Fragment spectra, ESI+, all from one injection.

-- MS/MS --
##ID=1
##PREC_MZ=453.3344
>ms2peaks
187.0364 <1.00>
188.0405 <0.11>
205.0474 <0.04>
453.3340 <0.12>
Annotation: Tentative composition C28H46NaO3+. Retention 624 s.
Peaks:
  187.0364 C9H8NaO3+
  453.3340 C28H46NaO3+ (precursor)
Structure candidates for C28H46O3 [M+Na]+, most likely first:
  11% Cc1c(O)cc2c(c1C=O)OC(C)(CCCC(C)CCCC(C)CCCC(C)C)CC2
  10% Cc1cc(O)c(C=O)c2c1OC(C)(CCCC(C)CCCC(C)CCCC(C)C)CC2
  6% CC(=O)c1c(O)ccc2c1OC(C)(CCCC(C)CCCC(C)CCCC(C)C)CC2
  4% CC(=O)c1cc2c(cc1O)OC(C)(CCCC(C)CCCC(C)CCCC(C)C)CC2
  69% not listed

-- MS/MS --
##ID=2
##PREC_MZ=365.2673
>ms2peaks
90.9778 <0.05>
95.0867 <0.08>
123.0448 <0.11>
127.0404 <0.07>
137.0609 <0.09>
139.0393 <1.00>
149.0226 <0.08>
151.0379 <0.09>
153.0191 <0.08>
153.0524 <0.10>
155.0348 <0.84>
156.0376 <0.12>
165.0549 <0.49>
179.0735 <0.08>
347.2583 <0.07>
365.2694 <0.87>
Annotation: [M+H]+ of C22H36O4; a weak lead is 1-(2,4,6-trihydroxyphenyl)hexadecan-1-one, CCCCCCCCCCCCCCCC(=O)c1c(O)cc(O)cc1O or something close to it. Class: Organooxygen compounds. Retention 523 s.
Peaks:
  95.0867 C7H11+
  123.0448 C7H7O2+
  137.0609 C8H9O2+
  139.0393 C7H7O3+
  153.0191 C7H5O4+
  155.0348 C7H7O4+
  165.0549 C9H9O3+
  347.2583 C22H35O3+ loss of H2O
  365.2694 C22H37O4+ (precursor)
Structure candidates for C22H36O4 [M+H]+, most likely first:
  33% 1-(2,4,6-trihydroxyphenyl)hexadecan-1-one, CCCCCCCCCCCCCCCC(=O)c1c(O)cc(O)cc1O
  19% 1-(2,3,4-trihydroxyphenyl)hexadecan-1-one, CCCCCCCCCCCCCCCC(=O)c1ccc(O)c(O)c1O
  48% not listed

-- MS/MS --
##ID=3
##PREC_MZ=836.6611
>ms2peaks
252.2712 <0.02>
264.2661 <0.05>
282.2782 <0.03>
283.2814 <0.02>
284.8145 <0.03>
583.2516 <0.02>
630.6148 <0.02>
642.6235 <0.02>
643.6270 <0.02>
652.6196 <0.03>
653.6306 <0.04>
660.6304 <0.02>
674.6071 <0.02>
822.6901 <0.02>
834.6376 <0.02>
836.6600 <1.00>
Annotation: Tentative composition C47H91NNaO9+. Another ion of the same compound would help confirm this. Retention 597 s.

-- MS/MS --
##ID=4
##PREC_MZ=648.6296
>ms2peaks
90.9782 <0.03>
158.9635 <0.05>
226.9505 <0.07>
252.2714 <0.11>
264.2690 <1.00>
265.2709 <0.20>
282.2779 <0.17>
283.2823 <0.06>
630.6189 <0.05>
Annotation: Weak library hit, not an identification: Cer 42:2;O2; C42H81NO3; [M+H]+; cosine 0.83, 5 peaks. Ranked ion formulas (unconfirmed): C42H82NO3+ (score 0.73, explains 29%). The first would be C42H81NO3 as [M+H]+. Assuming C42H82NO3+: main product ions: 630.6189 C42H80NO2+, 264.2690 C18H34N+. Retention 728 s.

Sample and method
Source: Kyphosus hawaiiensis
Mass spectrometer: maXis
Preparation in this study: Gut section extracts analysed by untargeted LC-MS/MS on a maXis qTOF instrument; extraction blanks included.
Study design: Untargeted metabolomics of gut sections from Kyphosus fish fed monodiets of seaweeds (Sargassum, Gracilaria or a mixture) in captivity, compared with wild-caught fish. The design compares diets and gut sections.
This injection: setting: wild-caught; material: gut (foregut or midgut); treatment: wild diet
Title: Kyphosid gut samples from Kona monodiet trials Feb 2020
Keywords: fish, seaweed, digestion, metabolomics
